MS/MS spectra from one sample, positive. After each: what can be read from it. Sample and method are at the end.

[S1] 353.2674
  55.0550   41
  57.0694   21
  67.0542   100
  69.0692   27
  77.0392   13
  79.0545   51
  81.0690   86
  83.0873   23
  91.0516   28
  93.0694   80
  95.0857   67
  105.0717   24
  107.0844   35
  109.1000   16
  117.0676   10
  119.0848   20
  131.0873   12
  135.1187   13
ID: Likely the lipid MG 18:3 (C21H36O4, [M+H]+). It comes off at 39.7 min.
Peak assignments: 55.0550 C4H7+; 57.0694 C4H9+; 67.0542 C5H7+; 69.0692 C5H9+; 77.0392 C6H5+; 79.0545 C6H7+; 81.0690 C6H9+; 93.0694 C7H9+; 95.0857 C7H11+; 107.0844 C8H11+; 109.1000 C8H13+; 119.0848 C9H11+

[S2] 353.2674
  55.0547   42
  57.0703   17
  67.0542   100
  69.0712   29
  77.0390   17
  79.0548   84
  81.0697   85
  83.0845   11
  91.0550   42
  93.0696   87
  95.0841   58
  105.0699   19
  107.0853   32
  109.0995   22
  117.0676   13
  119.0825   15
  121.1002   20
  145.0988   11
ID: Likely the lipid MG 18:3 (C21H36O4, [M+H]+). It comes off at 39.5 min.
Peak assignments: 55.0547 C4H7+; 57.0703 C4H9+; 67.0542 C5H7+; 77.0390 C6H5+; 79.0548 C6H7+; 81.0697 C6H9+; 83.0845 C6H11+; 91.0550 C7H7+; 93.0696 C7H9+; 95.0841 C7H11+; 105.0699 C8H9+; 107.0853 C8H11+; 109.0995 C8H13+

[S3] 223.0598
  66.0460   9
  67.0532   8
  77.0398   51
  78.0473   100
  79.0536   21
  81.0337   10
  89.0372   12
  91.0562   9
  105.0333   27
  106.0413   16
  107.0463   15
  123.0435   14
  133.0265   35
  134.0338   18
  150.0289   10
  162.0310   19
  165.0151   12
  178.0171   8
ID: [M+H]+ of C11H10O5; probably Isofraxidin, COc1cc2ccc(=O)oc2c(OC)c1O or a near isomer. Likely class: Coumarins and derivatives. It comes off at 39.7 min.
Peak assignments: 67.0532 C5H7+ loss of C6H4O5; 81.0337 C5H5O+ loss of C6H6O4; 89.0372 C7H5+ loss of C4H6O5; 105.0333 C7H5O+ loss of C4H6O4; 123.0435 C7H7O2+ loss of C4H4O3; 133.0265 C8H5O2+ loss of C3H6O3
Ranked candidates for C11H10O5 [M+H]+: Isofraxidin, COc1cc2ccc(=O)oc2c(OC)c1O, p=0.08; Fraxidin, COc1cc2ccc(=O)oc2c(O)c1OC, p=0.08; none of these, p=0.84

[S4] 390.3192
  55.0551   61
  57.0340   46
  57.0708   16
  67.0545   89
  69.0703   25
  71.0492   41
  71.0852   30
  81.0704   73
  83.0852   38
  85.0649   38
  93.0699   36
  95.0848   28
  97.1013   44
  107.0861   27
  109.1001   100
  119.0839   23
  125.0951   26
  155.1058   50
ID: Ion C21H44NO5+, likely [M+NH4]+ of C21H40O5; structure open. It comes off at 39.7 min.
Peak assignments: 55.0551 C4H7+; 57.0340 C3H5O+; 57.0708 C4H9+; 67.0545 C5H7+; 69.0703 C5H9+; 71.0492 C4H7O+; 71.0852 C5H11+; 81.0704 C6H9+; 83.0852 C6H11+; 85.0649 C5H9O+; 93.0699 C7H9+; 95.0848 C7H11+; 97.1013 C7H13+; 107.0861 C8H11+; 109.1001 C8H13+; 119.0839 C9H11+; 125.0951 C8H13O+; 155.1058 C9H15O2+

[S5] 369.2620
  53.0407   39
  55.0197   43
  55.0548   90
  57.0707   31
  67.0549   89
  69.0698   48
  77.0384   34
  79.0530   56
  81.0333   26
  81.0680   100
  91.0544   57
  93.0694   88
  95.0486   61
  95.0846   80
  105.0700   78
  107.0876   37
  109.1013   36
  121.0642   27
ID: Tentative composition C21H37O5+. It comes off at 39.6 min.
Peak assignments: 55.0548 C4H7+; 57.0707 C4H9+; 67.0549 C5H7+; 69.0698 C5H9+; 77.0384 C6H5+; 79.0530 C6H7+; 81.0333 C5H5O+; 81.0680 C6H9+; 91.0544 C7H7+; 93.0694 C7H9+; 95.0486 C6H7O+; 95.0846 C7H11+; 105.0700 C8H9+; 109.1013 C8H13+; 121.0642 C8H9O+

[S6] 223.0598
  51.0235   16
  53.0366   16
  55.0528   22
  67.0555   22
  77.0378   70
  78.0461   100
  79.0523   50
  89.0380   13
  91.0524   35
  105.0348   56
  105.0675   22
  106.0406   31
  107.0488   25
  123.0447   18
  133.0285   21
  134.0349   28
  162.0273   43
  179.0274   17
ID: Tentatively Fraxidin, COc1cc2ccc(=O)oc2c(O)c1OC or a related isomer (C11H10O5, [M+H]+). Likely class: Coumarins and derivatives. It comes off at 39.6 min.
Peak assignments: 51.0235 C4H3+ loss of C7H8O5; 55.0528 C4H7+ loss of C7H4O5; 77.0378 C6H5+ loss of C5H6O5; 89.0380 C7H5+ loss of C4H6O5; 91.0524 C7H7+ loss of C4H4O5; 107.0488 C7H7O+ loss of C4H4O4; 123.0447 C7H7O2+ loss of C4H4O3; 133.0285 C8H5O2+ loss of C3H6O3
Ranked candidates for C11H10O5 [M+H]+: Fraxidin, COc1cc2ccc(=O)oc2c(O)c1OC, p=0.06; Isofraxidin, COc1cc2ccc(=O)oc2c(OC)c1O, p=0.06; none of these, p=0.88

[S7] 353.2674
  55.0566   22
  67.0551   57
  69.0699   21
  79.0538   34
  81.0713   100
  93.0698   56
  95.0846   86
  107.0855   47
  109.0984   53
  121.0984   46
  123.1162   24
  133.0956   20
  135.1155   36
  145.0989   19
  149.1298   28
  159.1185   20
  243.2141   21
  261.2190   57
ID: The ion is C21H37O4+. Likely class: Fatty Acyls. It comes off at 39.6 min.
Peak assignments: 67.0551 C5H7+; 69.0699 C5H9+; 79.0538 C6H7+; 93.0698 C7H9+; 95.0846 C7H11+; 107.0855 C8H11+; 123.1162 C9H15+; 135.1155 C10H15+; 261.2190 C18H29O+ loss of C3H8O3

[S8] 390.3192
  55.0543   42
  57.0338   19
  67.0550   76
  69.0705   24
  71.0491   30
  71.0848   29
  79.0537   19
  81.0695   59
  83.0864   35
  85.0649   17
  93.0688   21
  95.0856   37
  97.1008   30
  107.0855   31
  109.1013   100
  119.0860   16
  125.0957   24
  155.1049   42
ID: Ion C21H44NO5+, likely [M+NH4]+ of C21H40O5; structure open. It comes off at 39.6 min.
Peak assignments: 55.0543 C4H7+; 57.0338 C3H5O+; 67.0550 C5H7+; 69.0705 C5H9+; 71.0491 C4H7O+; 71.0848 C5H11+; 79.0537 C6H7+; 81.0695 C6H9+; 83.0864 C6H11+; 85.0649 C5H9O+; 93.0688 C7H9+; 95.0856 C7H11+; 97.1008 C7H13+; 107.0855 C8H11+; 109.1013 C8H13+; 119.0860 C9H11+; 125.0957 C8H13O+; 155.1049 C9H15O2+

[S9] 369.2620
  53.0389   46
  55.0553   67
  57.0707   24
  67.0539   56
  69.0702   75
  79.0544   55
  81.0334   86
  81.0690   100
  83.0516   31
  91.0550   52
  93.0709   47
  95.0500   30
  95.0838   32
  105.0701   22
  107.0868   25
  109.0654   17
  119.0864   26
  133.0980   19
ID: Ion C21H37O5+, likely [M+H]+ of C21H36O5; structure open. It comes off at 39.5 min.
Peak assignments: 53.0389 C4H5+; 55.0553 C4H7+; 57.0707 C4H9+; 67.0539 C5H7+; 69.0702 C5H9+; 79.0544 C6H7+; 81.0334 C5H5O+; 81.0690 C6H9+; 91.0550 C7H7+; 93.0709 C7H9+; 95.0500 C6H7O+; 95.0838 C7H11+; 105.0701 C8H9+; 109.0654 C7H9O+; 119.0864 C9H11+

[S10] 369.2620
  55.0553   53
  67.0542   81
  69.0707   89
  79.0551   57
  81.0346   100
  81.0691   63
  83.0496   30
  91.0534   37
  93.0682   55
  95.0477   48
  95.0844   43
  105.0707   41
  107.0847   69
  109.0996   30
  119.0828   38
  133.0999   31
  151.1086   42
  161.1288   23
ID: Ion C21H37O5+, likely [M+H]+ of C21H36O5; structure open. It comes off at 39.5 min.
Peak assignments: 55.0553 C4H7+; 67.0542 C5H7+; 69.0707 C5H9+; 79.0551 C6H7+; 81.0346 C5H5O+; 81.0691 C6H9+; 83.0496 C5H7O+; 91.0534 C7H7+; 93.0682 C7H9+; 95.0477 C6H7O+; 95.0844 C7H11+; 105.0707 C8H9+; 107.0847 C8H11+; 109.0996 C8H13+

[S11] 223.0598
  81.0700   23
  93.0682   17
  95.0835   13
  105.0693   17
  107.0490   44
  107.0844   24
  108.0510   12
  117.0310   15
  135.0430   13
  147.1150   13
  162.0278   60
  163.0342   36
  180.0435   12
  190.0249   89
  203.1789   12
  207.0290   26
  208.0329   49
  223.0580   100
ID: [M+H]+ of C11H10O5; probably Isofraxidin, COc1cc2ccc(=O)oc2c(OC)c1O or a near isomer. It comes off at 39.6 min.

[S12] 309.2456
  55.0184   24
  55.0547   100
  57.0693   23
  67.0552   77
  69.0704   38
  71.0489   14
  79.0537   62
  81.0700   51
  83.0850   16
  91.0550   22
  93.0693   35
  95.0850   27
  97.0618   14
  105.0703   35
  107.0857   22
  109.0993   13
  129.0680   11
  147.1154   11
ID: Low-mass fragments fit 107.0857 C8H11+, 105.0703 C8H9+, 83.0850 C6H11+, 81.0700 C6H9+, 69.0704 C5H9+, 67.0552 C5H7+, 57.0693 C4H9+, 55.0547 C4H7+, 55.0184 C3H3O+. It comes off at 39.5 min.

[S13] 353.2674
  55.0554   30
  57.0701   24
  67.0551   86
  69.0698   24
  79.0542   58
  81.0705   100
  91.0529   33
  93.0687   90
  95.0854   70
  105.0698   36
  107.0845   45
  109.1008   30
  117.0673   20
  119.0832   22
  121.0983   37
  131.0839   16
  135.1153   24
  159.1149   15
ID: Likely the lipid MG 18:3 (C21H36O4, [M+H]+). It comes off at 39.5 min.
Peak assignments: 55.0554 C4H7+; 57.0701 C4H9+; 67.0551 C5H7+; 69.0698 C5H9+; 79.0542 C6H7+; 81.0705 C6H9+; 91.0529 C7H7+; 93.0687 C7H9+; 95.0854 C7H11+; 105.0698 C8H9+; 107.0845 C8H11+; 109.1008 C8H13+; 135.1153 C10H15+; 159.1149 C12H15+ loss of C9H22O4

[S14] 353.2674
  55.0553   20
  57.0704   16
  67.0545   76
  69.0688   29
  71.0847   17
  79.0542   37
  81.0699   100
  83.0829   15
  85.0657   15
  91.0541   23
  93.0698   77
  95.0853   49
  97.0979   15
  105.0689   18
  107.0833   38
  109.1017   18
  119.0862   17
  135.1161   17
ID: Likely the lipid MG 18:3 (C21H36O4, [M+H]+). It comes off at 39.7 min.
Peak assignments: 55.0553 C4H7+; 57.0704 C4H9+; 67.0545 C5H7+; 69.0688 C5H9+; 71.0847 C5H11+; 79.0542 C6H7+; 81.0699 C6H9+; 85.0657 C5H9O+; 91.0541 C7H7+; 93.0698 C7H9+; 95.0853 C7H11+; 105.0689 C8H9+; 109.1017 C8H13+; 119.0862 C9H11+; 135.1161 C10H15+

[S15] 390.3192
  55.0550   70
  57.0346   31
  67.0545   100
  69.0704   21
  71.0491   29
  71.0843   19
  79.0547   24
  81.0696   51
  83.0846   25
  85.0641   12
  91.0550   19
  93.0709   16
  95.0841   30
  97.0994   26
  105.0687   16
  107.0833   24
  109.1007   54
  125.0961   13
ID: Ion C21H44NO5+, likely [M+NH4]+ of C21H40O5; structure open. It comes off at 39.6 min.
Peak assignments: 55.0550 C4H7+; 57.0346 C3H5O+; 67.0545 C5H7+; 69.0704 C5H9+; 71.0491 C4H7O+; 71.0843 C5H11+; 79.0547 C6H7+; 81.0696 C6H9+; 83.0846 C6H11+; 85.0641 C5H9O+; 91.0550 C7H7+; 93.0709 C7H9+; 95.0841 C7H11+; 97.0994 C7H13+; 105.0687 C8H9+; 109.1007 C8H13+; 125.0961 C8H13O+

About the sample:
Organism or sample type: Sarcandra hainanensis
MS platform: 6520B Q-TOF LC/MS
Run details: material: plant extract
Dataset: UPLC-MS/MS data of Sarcandra hainanensis extract
Repository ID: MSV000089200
